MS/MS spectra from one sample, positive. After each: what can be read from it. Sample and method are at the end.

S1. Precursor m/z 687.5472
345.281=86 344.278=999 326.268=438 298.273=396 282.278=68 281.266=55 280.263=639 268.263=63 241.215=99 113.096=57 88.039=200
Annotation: Possibly a dimer of the ion at 344.278. Fragments with one fitting formula: 113.096 C7H13O+, 88.039 C3H6NO2+. Observed at 307 s.

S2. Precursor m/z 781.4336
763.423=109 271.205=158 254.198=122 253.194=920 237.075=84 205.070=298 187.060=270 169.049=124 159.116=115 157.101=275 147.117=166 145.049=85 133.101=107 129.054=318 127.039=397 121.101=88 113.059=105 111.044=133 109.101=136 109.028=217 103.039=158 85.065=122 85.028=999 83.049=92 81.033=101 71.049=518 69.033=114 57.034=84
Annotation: Ion C41H65O14+, likely [M+H]+ of C41H64O14; structure open. Likely class: Steroids and steroid derivatives. Observed at 311 s.
Annotated peaks: 57.034: C3H5O+; 69.033: C4H5O+; 71.049: C4H7O+; 81.033: C5H5O+; 83.049: C5H7O+; 85.028: C4H5O2+; 85.065: C5H9O+; 103.039: C4H7O3+; 109.028: C6H5O2+; 109.101: C8H13+; 111.044: C6H7O2+; 113.059: C6H9O2+; 127.039: C6H7O3+; 129.054: C6H9O3+; 133.101: C10H13+; 145.049: C6H9O4+; 147.117: C11H15+; 157.101: C12H13+; 159.116: C12H15+; 169.049: C8H9O4+; 187.060: C8H11O5+; 205.070: C8H13O6+; 237.075: C12H13O5+; 253.194: C19H25+; 271.205: C19H27O+; 763.423: C41H63O13+ (H2O lost)

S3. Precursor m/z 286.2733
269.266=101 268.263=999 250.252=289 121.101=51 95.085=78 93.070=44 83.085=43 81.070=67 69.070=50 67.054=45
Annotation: Ion C17H36NO2+, likely [M+H]+ of C17H35NO2; structure open. Likely class: Organooxygen compounds. Observed at 307 s.
Annotated peaks: 67.054: C5H7+; 69.070: C5H9+; 81.070: C6H9+; 83.085: C6H11+; 93.070: C7H9+; 95.085: C7H11+; 250.252: C17H32N+ (2 H2O lost); 268.263: C17H34NO+ (H2O lost)

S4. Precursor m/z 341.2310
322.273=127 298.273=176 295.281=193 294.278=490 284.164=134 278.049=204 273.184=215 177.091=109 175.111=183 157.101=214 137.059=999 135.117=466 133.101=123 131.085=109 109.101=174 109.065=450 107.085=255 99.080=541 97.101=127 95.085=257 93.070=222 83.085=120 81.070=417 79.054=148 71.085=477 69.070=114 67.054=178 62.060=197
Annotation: Ion C19H33O5+, likely [M+H]+ of C19H32O5; structure open. Observed at 312 s.
Annotated peaks: 67.054: C5H7+; 69.070: C5H9+; 71.085: C5H11+; 79.054: C6H7+; 81.070: C6H9+; 83.085: C6H11+; 93.070: C7H9+; 95.085: C7H11+; 97.101: C7H13+; 99.080: C6H11O+; 107.085: C8H11+; 109.065: C7H9O+; 109.101: C8H13+; 131.085: C10H11+; 133.101: C10H13+; 135.117: C10H15+; 137.059: C8H9O2+; 157.101: C12H13+; 175.111: C12H15O+; 177.091: C11H13O2+; 273.184: C18H25O2+ (CH8O3 lost)

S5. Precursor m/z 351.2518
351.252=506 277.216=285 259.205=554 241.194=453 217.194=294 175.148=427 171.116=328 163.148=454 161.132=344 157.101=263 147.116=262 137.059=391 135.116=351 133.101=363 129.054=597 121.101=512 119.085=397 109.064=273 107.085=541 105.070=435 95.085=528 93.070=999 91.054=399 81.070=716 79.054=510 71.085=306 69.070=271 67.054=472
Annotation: Ion C21H35O4+, likely [M+H]+ of C21H34O4; structure open. Observed at 310 s.
Annotated peaks: 67.054: C5H7+; 69.070: C5H9+; 71.085: C5H11+; 79.054: C6H7+; 81.070: C6H9+; 91.054: C7H7+; 93.070: C7H9+; 95.085: C7H11+; 105.070: C8H9+; 107.085: C8H11+; 109.064: C7H9O+; 119.085: C9H11+; 129.054: C6H9O3+; 133.101: C10H13+; 135.116: C10H15+; 137.059: C8H9O2+; 147.116: C11H15+; 157.101: C12H13+; 161.132: C12H17+; 163.148: C12H19+; 171.116: C13H15+; 175.148: C13H19+; 217.194: C16H25+; 241.194: C18H25+; 259.205: C18H27O+ (C3H8O3 lost); 277.216: C18H29O2+ (C3H6O2 lost); 351.252: C21H35O4+ (precursor)

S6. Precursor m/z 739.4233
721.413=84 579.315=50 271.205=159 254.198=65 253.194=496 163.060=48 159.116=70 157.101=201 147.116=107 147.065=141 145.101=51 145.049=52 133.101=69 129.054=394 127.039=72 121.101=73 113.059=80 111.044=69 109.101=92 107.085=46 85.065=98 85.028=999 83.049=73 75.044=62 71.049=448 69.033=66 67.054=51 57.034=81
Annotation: Tentatively CC1OC(OC2C(OC3CCC4(C)C(=CCC5C4CCC4(C)C5CC5OC6(CCC(CO)CO6)C(C)C54)C3)OC(CO)C(O)C2O)C(O)C(O)C1O or a related isomer (C39H62O13, [M+H]+). Likely class: Steroids and steroid derivatives. Observed at 303 s.
Annotated peaks: 57.034: C3H5O+; 67.054: C5H7+; 69.033: C4H5O+; 71.049: C4H7O+; 75.044: C3H7O2+; 83.049: C5H7O+; 85.028: C4H5O2+; 85.065: C5H9O+; 107.085: C8H11+; 109.101: C8H13+; 111.044: C6H7O2+; 113.059: C6H9O2+; 127.039: C6H7O3+; 129.054: C6H9O3+; 133.101: C10H13+; 145.049: C6H9O4+; 145.101: C11H13+; 147.065: C6H11O4+; 147.116: C11H15+; 157.101: C12H13+; 159.116: C12H15+; 163.060: C6H11O5+; 253.194: C19H25+; 271.205: C19H27O+; 579.315: C31H47O10+; 721.413: C39H61O12+ (H2O lost)

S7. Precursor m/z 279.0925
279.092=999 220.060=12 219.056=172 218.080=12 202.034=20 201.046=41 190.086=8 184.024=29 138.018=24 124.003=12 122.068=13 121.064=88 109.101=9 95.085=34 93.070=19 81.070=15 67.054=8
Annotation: Ion formula probably C18H16OP+. This scan alone may not settle the call. Observed at 300 s.

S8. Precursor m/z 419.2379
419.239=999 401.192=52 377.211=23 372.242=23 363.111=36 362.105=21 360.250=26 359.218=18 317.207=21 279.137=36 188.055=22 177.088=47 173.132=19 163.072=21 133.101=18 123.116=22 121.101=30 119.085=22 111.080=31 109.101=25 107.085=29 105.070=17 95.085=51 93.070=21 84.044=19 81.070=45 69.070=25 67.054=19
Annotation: Ion formula probably C22H36NaO6+. This scan alone may not settle the call. Observed at 306 s.
Annotated peaks: 67.054: C5H7+; 69.070: C5H9+; 81.070: C6H9+; 93.070: C7H9+; 95.085: C7H11+; 105.070: C8H9+; 107.085: C8H11+; 109.101: C8H13+; 111.080: C7H11O+; 119.085: C9H11+; 123.116: C9H15+; 133.101: C10H13+; 163.072: C8H12NaO2+; 173.132: C13H17+; 177.088: C9H14NaO2+; 317.207: C18H30NaO3+; 359.218: C20H32NaO4+ (C2H4O2 lost); 419.239: C22H36NaO6+ (precursor)

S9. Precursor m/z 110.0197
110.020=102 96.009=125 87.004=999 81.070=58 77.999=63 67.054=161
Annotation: Unknown. Observed at 300 s.

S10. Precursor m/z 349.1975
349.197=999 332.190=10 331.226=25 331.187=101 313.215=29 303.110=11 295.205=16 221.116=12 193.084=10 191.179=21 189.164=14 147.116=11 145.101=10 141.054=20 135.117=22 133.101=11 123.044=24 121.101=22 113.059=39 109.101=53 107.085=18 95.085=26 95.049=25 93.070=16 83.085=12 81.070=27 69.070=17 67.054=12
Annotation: Ion formula probably C18H30NaO5+. Observed at 311 s.
Annotated peaks: 67.054: C5H7+; 69.070: C5H9+; 81.070: C6H9+; 83.085: C6H11+; 93.070: C7H9+; 95.049: C6H7O+; 95.085: C7H11+; 107.085: C8H11+; 109.101: C8H13+; 113.059: C6H9O2+; 123.044: C7H7O2+; 133.101: C10H13+; 135.117: C10H15+; 141.054: C7H9O3+; 145.101: C11H13+; 147.116: C11H15+; 189.164: C14H21+; 191.179: C14H23+; 193.084: C9H14NaO3+; 221.116: C13H17O3+; 331.187: C18H28NaO4+ (H2O lost); 349.197: C18H30NaO5+ (precursor)

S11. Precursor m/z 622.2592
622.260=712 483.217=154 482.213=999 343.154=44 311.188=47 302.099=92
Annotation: Ranked ion formulas (unconfirmed): C29H40N3O12+ (100% of fragment height). Observed at 300 s.

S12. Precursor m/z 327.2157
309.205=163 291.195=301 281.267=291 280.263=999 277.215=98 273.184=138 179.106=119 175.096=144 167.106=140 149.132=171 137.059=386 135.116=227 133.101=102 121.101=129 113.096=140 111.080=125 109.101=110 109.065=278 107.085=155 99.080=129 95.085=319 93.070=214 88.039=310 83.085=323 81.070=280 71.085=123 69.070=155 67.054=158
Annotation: Ion formula probably C18H31O5+. Observed at 309 s.
Annotated peaks: 67.054: C5H7+; 69.070: C5H9+; 71.085: C5H11+; 81.070: C6H9+; 83.085: C6H11+; 93.070: C7H9+; 95.085: C7H11+; 99.080: C6H11O+; 107.085: C8H11+; 109.065: C7H9O+; 109.101: C8H13+; 111.080: C7H11O+; 113.096: C7H13O+; 133.101: C10H13+; 135.116: C10H15+; 137.059: C8H9O2+; 149.132: C11H17+; 167.106: C10H15O2+; 175.096: C8H15O4+; 179.106: C11H15O2+; 273.184: C18H25O2+ (3 H2O lost); 291.195: C18H27O3+ (2 H2O lost); 309.205: C18H29O4+ (H2O lost)

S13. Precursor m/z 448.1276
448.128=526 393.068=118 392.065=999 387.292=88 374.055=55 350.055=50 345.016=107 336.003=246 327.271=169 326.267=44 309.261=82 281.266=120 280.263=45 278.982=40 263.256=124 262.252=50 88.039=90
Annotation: Likely metal adduct ion. Observed at 304 s.

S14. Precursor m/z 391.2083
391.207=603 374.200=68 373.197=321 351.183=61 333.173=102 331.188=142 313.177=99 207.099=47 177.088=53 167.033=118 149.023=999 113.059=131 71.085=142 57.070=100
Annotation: Ion C20H32NaO6+, likely [M+Na]+ of C20H32O6; structure open. Observed at 307 s.
Annotated peaks: 57.070: C4H9+; 71.085: C5H11+; 113.059: C6H9O2+; 149.023: C8H5O3+; 167.033: C8H7O4+; 177.088: C9H14NaO2+; 207.099: C10H16NaO3+; 313.177: C18H26NaO3+ (C2H6O3 lost); 331.188: C18H28NaO4+ (C2H4O2 lost); 373.197: C20H30NaO5+ (H2O lost); 391.207: C20H32NaO6+ (precursor)

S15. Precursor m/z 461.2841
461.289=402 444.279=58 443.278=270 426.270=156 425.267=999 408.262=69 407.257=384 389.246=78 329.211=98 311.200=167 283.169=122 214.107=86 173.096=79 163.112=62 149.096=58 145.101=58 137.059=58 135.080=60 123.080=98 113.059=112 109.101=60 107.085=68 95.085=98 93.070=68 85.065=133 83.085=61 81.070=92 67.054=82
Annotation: Ion formula probably C22H41N2O8+. This ion alone may not settle the call. Observed at 307 s.

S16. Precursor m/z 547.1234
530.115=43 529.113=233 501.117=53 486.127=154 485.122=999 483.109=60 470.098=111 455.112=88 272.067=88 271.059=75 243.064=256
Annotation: Ion C29H23O11+, likely [M+H]+ of C29H22O11; structure open. Observed at 308 s.
Annotated peaks: 243.064: C14H11O4+; 271.059: C15H11O5+; 455.112: C27H19O7+ (C2H4O4 lost); 470.098: C27H18O8+•; 485.122: C28H21O8+ (CH2O3 lost); 501.117: C28H21O9+ (CH2O2 lost); 529.113: C29H21O10+ (H2O lost)

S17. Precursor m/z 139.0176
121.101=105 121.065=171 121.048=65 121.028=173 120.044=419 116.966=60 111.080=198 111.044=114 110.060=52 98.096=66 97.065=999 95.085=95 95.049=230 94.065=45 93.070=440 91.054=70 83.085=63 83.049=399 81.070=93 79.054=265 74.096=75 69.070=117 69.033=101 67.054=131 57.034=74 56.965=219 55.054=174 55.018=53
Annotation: Reads as calcium adduct ion (CaC4H7N2O+). This scan alone may not settle the call. Observed at 308 s.

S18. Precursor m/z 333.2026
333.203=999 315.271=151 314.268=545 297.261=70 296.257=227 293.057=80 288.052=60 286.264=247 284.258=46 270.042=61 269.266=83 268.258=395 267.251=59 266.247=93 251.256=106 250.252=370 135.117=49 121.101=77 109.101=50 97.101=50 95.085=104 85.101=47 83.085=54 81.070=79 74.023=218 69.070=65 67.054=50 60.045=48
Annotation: Ion C18H30NaO4+, likely [M+Na]+ of C18H30O4; structure open. Much of the strong signal is not assigned to this ion. Observed at 302 s.

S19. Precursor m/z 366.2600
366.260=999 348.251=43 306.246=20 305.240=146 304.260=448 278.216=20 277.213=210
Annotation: Ion C19H37NNaO4+, likely [M+Na]+ of C19H37NO4; structure open. Observed at 306 s.
Annotated peaks: 277.213: C16H30NaO2+ (C3H7NO2 lost); 304.260: C18H35NNaO+ (CH2O3 lost); 348.251: C19H35NNaO3+ (H2O lost); 366.260: C19H37NNaO4+ (precursor)

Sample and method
Organism: Alternaria
Instrument: Q Exactive
Extract: ethyl acetate
Method: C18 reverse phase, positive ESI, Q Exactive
Material: fungal culture extract
Time: 3 weeks
Title: Chemical and Genetic Fungal Diversity
MassIVE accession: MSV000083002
